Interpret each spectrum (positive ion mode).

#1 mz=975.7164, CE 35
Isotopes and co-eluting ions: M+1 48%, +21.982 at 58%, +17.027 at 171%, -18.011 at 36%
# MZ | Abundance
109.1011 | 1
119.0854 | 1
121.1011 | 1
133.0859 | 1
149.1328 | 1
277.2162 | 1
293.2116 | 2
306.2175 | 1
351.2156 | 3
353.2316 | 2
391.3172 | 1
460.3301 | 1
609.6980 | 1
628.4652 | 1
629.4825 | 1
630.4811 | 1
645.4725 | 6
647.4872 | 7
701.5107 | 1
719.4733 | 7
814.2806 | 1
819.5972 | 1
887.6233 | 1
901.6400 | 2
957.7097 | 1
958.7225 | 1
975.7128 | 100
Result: Low-mass fragments fit 149.1328 C11H17+, 119.0854 C9H11+, 109.1011 C8H13+. RT 234 s.

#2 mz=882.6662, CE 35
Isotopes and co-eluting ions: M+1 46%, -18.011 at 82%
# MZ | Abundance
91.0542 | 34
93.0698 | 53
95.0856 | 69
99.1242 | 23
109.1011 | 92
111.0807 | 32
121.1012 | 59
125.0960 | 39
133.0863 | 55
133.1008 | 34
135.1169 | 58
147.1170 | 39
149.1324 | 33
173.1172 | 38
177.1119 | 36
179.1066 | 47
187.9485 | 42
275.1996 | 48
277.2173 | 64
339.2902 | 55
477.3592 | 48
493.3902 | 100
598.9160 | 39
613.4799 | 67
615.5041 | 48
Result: Low-mass fragments fit 173.1172 C9H17O3+, 149.1324 C11H17+, 147.1170 C11H15+, 125.0960 C8H13O+, 111.0807 C7H11O+, 109.1011 C8H13+, 95.0856 C7H11+, 93.0698 C7H9+, 91.0542 C7H7+. Often a marker: 91.0542 (benzyl or tropylium); isomers are possible. RT 246 s.

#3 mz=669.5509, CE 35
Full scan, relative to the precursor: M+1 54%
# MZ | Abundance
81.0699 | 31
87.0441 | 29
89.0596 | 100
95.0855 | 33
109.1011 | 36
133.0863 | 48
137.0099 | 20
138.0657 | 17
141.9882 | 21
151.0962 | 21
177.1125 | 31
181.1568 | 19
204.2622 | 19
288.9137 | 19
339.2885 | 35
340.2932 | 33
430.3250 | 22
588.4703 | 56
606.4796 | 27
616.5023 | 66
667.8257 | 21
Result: Tentative composition C39H74NO7+. What was isolated is the M+1 isotope of that ion. Confidence 0.87. RT 223 s.

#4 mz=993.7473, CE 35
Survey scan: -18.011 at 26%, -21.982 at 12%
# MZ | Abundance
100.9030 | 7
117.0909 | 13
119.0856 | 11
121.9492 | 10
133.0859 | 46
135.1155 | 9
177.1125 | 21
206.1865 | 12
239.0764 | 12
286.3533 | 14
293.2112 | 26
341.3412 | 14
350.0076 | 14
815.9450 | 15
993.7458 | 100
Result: Low-mass fragments fit 119.0856 C9H11+, 117.0909 C6H13O2+. RT 246 s.

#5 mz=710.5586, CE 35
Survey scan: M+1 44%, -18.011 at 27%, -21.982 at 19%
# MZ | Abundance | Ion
81.0704 | 11 | C6H9+
87.0447 | 30 | C4H7O2+
89.0604 | 100 | 
95.0861 | 12 | C7H11+
124.0810 | 12 | 
133.0871 | 43 | 
134.8667 | 8 | 
172.9088 | 8 | 
175.0750 | 8 | C11H11O2+
177.1136 | 24 | 
221.1394 | 12 | 
245.8156 | 10 | 
279.8048 | 8 | 
292.8807 | 10 | 
310.9078 | 8 | 
333.0254 | 7 | 
339.2919 | 13 | C24H37N+•
341.3088 | 11 | C24H39N+•
375.4511 | 9 | 
420.3123 | 9 | C25H42NO4+
453.8860 | 9 | 
493.3945 | 17 | 
497.2769 | 9 | 
710.5630 | 21 | precursor
Result: Tentative composition C41H76NO8+. This scan alone may not settle the call. Confidence 0.70. RT 245 s.

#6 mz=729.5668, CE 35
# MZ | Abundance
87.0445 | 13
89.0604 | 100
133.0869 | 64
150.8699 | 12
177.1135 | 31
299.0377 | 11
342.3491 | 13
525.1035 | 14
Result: Low-mass fragments fit 89.0604 C4H9O2+, 87.0445 C4H7O2+. Often a marker: 89.0604 (polyethylene glycol unit); isomers are possible. RT 248 s.

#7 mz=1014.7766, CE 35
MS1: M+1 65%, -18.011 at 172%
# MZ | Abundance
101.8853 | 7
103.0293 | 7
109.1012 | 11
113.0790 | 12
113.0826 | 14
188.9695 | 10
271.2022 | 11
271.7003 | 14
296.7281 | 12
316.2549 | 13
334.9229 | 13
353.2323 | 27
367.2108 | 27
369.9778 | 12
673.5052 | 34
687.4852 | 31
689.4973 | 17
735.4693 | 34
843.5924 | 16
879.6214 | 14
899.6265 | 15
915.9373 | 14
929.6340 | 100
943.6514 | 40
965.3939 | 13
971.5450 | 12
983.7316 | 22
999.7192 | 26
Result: Precursor loses CH5N to 983.7316. Low-mass fragments fit 109.1012 C8H13+. RT 229 s.

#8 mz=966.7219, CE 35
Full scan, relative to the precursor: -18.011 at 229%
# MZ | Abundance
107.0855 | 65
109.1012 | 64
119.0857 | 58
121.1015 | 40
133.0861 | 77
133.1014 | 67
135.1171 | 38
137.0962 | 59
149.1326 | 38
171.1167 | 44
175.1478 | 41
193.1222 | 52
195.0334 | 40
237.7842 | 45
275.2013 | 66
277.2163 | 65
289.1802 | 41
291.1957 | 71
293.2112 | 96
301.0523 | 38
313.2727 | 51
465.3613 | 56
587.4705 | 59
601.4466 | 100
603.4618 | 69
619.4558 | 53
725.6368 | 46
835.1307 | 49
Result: Low-mass fragments fit 171.1167 C13H15+, 149.1326 C11H17+, 137.0962 C9H13O+, 119.0857 C9H11+, 109.1012 C8H13+, 107.0855 C8H11+. RT 230 s.

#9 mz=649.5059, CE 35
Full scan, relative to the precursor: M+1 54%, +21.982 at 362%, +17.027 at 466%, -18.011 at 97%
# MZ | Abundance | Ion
81.0699 | 8 | C6H9+
89.0598 | 6 | 
95.0855 | 6 | C7H11+
107.0490 | 4 | C7H7O+
107.9737 | 4 | 
109.1014 | 4 | C8H13+
166.0517 | 3 | 
227.1289 | 4 | 
275.2013 | 9 | C18H27O2+
293.2117 | 4 | C18H29O3+
339.2905 | 11 | C21H39O3+
393.2274 | 4 | C22H33O6+
463.3145 | 5 | 
476.2379 | 5 | 
514.4501 | 4 | 
613.4838 | 16 | C39H65O5+ (loss of 2 H2O)
631.4932 | 15 | C39H67O6+ (loss of H2O)
649.5017 | 100 | precursor
Result: Tentative composition C39H69O7+. Confidence 0.71. RT 226 s.
Chance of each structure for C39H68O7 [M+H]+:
- 0.32 Uvaricin, CCCCCCCCCCC(OC(C)=O)C1CCC(C2CCC(C(O)CCCCCCCCCCCCC3=CC(C)OC3=O)O2)O1
- 0.04 CCCCCCCCCCCCC=CCCC(O)C1CCC(C2CCC(CCCCCCC(O)CC3=CC(C)OC3=O)O2)OCO1
- 0.04 CCCCCCCCCCCCC=CCCC1OCOC1CCC(O)C1CCC(CCCCCCC(O)CC2=CC(C)OC2=O)O1
- 0.03 CCCCCCCCCCC(O)C1CCC(C2CCC(C(CCCCCCCCCCCCC3=CC(C)OC3=O)OC(C)=O)O2)O1
- 0.57 not listed

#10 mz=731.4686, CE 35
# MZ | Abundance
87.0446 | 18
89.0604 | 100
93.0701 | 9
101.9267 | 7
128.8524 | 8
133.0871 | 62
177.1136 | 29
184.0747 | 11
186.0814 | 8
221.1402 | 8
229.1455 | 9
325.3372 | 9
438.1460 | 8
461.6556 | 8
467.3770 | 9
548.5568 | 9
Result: Low-mass fragments fit 93.0701 C7H9+, 89.0604 C4H9O2+, 87.0446 C4H7O2+. Often a marker: 89.0604 (polyethylene glycol unit); isomers are possible. The spectrum may be mixed. RT 194 s.

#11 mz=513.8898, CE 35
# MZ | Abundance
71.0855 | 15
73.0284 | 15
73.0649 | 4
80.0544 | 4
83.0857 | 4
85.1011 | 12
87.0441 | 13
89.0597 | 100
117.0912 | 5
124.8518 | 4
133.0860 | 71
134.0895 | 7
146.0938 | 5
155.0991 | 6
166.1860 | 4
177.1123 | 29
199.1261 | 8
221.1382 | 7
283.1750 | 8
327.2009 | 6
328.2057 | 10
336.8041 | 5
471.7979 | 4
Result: Low-mass fragments fit 117.0912 C6H13O2+, 89.0597 C4H9O2+, 87.0441 C4H7O2+, 85.1011 C6H13+, 73.0284 C3H5O2+, 71.0855 C5H11+. Often a marker: 89.0597 (polyethylene glycol unit); isomers are possible. The spectrum may be mixed. RT 211 s.

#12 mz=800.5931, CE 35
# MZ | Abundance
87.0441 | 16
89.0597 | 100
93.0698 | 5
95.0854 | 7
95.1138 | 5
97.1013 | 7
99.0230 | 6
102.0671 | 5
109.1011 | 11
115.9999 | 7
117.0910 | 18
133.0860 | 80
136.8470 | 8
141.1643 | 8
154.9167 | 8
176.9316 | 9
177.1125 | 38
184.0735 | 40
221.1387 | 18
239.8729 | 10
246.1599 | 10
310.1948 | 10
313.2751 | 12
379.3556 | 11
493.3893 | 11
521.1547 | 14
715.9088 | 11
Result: Low-mass fragments fit 141.1643 C10H21+, 117.0910 C6H13O2+, 109.1011 C8H13+, 97.1013 C7H13+, 95.0854 C7H11+, 89.0597 C4H9O2+, 87.0441 C4H7O2+. Often a marker: 89.0597 (polyethylene glycol unit); isomers are possible. RT 205 s.

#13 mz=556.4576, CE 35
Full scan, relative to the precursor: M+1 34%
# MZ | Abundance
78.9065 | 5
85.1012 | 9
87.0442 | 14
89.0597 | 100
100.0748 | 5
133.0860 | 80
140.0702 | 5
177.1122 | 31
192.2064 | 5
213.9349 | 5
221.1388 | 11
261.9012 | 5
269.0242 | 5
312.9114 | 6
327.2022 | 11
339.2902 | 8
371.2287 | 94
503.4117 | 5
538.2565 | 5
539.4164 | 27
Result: Low-mass fragments fit 89.0597 C4H9O2+, 87.0442 C4H7O2+, 85.1012 C6H13+. Often a marker: 89.0597 (polyethylene glycol unit); isomers are possible. RT 208 s.

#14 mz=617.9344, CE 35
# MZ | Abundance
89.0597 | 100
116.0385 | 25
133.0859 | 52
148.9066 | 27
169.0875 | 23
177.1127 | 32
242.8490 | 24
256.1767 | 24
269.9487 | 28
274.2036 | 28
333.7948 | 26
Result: Low-mass fragments fit 89.0597 C4H9O2+. Often a marker: 89.0597 (polyethylene glycol unit); isomers are possible. RT 236 s.

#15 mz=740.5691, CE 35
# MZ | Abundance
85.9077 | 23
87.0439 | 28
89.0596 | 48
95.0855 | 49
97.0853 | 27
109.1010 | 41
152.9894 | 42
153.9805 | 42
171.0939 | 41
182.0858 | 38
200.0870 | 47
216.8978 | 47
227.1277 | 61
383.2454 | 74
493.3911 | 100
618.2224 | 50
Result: Low-mass fragments fit 109.1010 C8H13+, 95.0855 C7H11+, 89.0596 C4H9O2+, 87.0439 C4H7O2+. Often a marker: 89.0596 (polyethylene glycol unit); isomers are possible. RT 237 s.

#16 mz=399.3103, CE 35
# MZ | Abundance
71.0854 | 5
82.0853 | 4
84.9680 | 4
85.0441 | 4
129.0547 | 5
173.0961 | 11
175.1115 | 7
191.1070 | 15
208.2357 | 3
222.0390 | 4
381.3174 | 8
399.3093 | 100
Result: Low-mass fragments fit 129.0547 C6H9O3+, 71.0854 C5H11+. RT 198 s.

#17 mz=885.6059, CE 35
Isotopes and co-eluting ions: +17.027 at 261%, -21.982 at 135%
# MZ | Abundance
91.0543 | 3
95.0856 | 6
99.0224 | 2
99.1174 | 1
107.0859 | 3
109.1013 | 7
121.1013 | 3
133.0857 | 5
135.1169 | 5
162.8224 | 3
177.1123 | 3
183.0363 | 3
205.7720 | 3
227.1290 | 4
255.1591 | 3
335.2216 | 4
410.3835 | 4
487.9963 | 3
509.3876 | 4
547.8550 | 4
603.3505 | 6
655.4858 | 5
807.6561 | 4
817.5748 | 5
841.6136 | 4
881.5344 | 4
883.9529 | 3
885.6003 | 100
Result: Precursor loses CO2 to 841.6136. Low-mass fragments fit 109.1013 C8H13+, 107.0859 C8H11+, 99.1174 C7H15+, 95.0856 C7H11+, 91.0543 C7H7+. Often a marker: 91.0543 (benzyl or tropylium); isomers are possible. RT 231 s.

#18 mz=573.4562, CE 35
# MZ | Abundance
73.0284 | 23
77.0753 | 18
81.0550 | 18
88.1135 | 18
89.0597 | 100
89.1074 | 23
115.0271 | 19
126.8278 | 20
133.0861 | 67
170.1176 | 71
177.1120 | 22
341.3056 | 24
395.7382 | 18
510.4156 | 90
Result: Low-mass fragments fit 170.1176 C9H16NO2+, 89.1074 C4H13N2+, 89.0597 C4H9O2+, 73.0284 C3H5O2+. Often a marker: 89.0597 (polyethylene glycol unit); isomers are possible. RT 205 s.

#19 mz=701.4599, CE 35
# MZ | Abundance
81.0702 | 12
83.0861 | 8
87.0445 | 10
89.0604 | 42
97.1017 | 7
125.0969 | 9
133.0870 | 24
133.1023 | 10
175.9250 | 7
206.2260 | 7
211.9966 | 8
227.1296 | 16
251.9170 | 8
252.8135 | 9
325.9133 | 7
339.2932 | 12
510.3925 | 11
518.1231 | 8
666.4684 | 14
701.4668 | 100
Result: Low-mass fragments fit 97.1017 C7H13+, 89.0604 C4H9O2+, 87.0445 C4H7O2+, 83.0861 C6H11+, 81.0702 C6H9+. Often a marker: 89.0604 (polyethylene glycol unit); isomers are possible. RT 200 s.

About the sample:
Species: Homo sapiens
MS platform: Obitrap ID-X Tribrid
Decomposition stage: Fresh
Material: tibial bone
Method: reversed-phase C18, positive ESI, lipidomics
Clinical group: deceased body donor
Time: 2-10 days (fresh, pre-placement)
Dataset: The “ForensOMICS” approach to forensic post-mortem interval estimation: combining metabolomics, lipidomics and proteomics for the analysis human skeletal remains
